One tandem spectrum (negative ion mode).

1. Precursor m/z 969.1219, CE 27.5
299.020 100
297.004 44
136.988 22
269.009 17
301.035 13 C15H9O7-
475.052 13 C21H15O13-
271.025 11
201.019 9
164.983 8
133.030 6 C8H5O2-
199.040 6 C12H7O3-
141.035 5
227.035 5 C13H7O4-
169.030 4
225.019 4
298.007 3
111.009 3
Result: Best ion formula, uncertain: C42H33O27-. (p = 0.63).

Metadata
Organism listed for the study: Scutellaria barbata
Instrument: Q Exactive
Study: Reference metabolome of Scutellaria barbata, several tissues, redundant spectra removed
